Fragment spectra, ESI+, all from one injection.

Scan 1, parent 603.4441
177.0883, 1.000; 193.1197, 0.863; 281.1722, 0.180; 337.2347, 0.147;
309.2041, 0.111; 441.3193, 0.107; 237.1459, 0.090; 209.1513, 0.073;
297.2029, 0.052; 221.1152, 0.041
No confident formula. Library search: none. It comes off at 8.7 min.

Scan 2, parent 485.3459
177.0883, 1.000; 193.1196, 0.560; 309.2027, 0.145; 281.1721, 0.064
Formula candidates: C25H50NaO7+, score 0.20. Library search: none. It comes off at 8.7 min.

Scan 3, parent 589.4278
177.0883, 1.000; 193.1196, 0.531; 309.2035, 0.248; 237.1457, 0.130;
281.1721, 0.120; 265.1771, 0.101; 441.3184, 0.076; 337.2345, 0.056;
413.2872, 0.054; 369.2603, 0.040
No confident formula. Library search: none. It comes off at 8.7 min.

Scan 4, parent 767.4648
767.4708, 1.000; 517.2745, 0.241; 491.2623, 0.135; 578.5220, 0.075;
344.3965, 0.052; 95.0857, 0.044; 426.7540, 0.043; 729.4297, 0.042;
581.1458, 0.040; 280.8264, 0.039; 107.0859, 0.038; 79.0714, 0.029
By mass alone: 107.0859 C8H11+, 95.0857 C7H11+. No confident formula. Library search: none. It comes off at 8.7 min.

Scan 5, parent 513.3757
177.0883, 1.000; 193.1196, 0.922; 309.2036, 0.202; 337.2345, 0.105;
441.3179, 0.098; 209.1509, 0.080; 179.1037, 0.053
Formula candidates: C27H54NaO7+, score 0.42. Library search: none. It comes off at 8.8 min.

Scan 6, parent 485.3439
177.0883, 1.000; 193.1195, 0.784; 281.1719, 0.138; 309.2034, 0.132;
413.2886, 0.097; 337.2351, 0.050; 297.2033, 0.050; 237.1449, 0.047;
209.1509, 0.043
Formula candidates: C25H50NaO7+, score 0.15. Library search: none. It comes off at 8.8 min.

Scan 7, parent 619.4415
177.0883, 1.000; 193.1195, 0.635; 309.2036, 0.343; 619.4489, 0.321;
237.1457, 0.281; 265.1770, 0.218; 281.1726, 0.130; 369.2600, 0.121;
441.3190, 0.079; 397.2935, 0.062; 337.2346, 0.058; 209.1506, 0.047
Formula candidates: C31H64NaO10+, score 0.17. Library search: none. It comes off at 8.8 min.

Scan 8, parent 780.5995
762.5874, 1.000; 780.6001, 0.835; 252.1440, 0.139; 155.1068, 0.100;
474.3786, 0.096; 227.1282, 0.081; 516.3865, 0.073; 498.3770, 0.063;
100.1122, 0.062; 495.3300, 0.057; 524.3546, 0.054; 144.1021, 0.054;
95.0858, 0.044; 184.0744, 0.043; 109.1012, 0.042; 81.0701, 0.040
Mass differences fit H2O to 762.5874. By mass alone: 155.1068 C9H15O2+, 144.1021 C7H14NO2+, 100.1122 C6H14N+. No confident formula. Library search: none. It comes off at 8.9 min.

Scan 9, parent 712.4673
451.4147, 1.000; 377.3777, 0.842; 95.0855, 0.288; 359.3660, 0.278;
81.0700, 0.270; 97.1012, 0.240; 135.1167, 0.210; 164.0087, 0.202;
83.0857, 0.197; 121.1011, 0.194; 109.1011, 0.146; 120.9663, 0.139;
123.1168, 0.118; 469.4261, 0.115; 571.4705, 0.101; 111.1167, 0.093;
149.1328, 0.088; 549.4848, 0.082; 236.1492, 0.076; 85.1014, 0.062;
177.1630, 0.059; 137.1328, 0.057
By mass alone: 149.1328 C11H17+, 137.1328 C10H17+, 135.1167 C10H15+, 123.1168 C9H15+, 121.1011 C9H13+, 111.1167 C8H15+, 109.1011 C8H13+, 97.1012 C7H13+, 95.0855 C7H11+, 85.1014 C6H13+, 83.0857 C6H11+, 81.0700 C6H9+. No confident formula. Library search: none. It comes off at 8.9 min.

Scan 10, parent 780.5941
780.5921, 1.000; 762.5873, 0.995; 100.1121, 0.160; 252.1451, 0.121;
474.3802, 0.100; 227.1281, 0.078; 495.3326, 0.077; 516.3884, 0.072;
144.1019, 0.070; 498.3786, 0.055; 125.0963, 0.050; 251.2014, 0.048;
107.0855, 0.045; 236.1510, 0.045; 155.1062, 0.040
By mass alone: 125.0963 C8H13O+, 100.1121 C6H14N+. No confident formula. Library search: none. It comes off at 8.9 min.

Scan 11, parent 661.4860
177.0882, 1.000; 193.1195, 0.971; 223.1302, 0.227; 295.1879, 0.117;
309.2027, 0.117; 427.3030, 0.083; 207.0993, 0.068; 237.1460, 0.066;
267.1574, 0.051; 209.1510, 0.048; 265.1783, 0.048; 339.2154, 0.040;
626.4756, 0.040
Formula candidates: C34H70NaO10+, score 0.14. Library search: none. It comes off at 8.9 min.

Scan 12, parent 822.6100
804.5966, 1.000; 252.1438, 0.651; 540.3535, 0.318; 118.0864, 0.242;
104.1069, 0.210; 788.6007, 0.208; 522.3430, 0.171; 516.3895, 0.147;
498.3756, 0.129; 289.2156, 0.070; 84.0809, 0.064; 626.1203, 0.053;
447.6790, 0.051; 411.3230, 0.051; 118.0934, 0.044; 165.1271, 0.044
Mass differences fit H2O to 804.5966. By mass alone: 118.0864 C5H12NO2+, 104.1069 C5H14NO+, 84.0809 C5H10N+. Commonly read as 104.1069 (choline), though other structures fit. No confident formula. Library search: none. It comes off at 9.0 min.

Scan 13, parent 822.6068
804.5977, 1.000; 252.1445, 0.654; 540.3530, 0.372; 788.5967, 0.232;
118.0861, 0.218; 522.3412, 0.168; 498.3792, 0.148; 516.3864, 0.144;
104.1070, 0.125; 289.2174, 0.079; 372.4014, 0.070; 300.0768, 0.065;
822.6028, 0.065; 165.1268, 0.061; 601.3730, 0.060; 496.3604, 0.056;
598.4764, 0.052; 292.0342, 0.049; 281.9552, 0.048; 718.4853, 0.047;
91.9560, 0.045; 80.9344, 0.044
Mass differences fit H2O to 804.5977. By mass alone: 118.0861 C5H12NO2+, 104.1070 C5H14NO+. No confident formula. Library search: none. It comes off at 9.0 min.

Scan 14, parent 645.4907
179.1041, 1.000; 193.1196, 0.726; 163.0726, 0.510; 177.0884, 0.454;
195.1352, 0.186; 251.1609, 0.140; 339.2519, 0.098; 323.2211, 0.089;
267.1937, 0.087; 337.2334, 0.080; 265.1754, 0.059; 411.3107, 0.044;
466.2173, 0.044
Tentative composition C35H69N2O6S+. Another ion of the same compound would help confirm this. It comes off at 9.1 min.

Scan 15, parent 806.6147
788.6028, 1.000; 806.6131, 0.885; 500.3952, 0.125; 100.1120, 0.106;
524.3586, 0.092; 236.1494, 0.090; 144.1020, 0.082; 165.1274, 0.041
Mass differences fit H2O to 788.6028. By mass alone: 144.1020 C7H14NO2+, 100.1120 C6H14N+. No confident formula. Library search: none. It comes off at 9.1 min.

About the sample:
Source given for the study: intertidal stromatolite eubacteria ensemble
MS platform: Q Exactive
Preparation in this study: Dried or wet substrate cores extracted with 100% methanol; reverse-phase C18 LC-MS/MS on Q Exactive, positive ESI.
Material: stromatolite substrate core
Core depth: top
Method: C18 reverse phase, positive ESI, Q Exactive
Extract: methanol (100%)
Title: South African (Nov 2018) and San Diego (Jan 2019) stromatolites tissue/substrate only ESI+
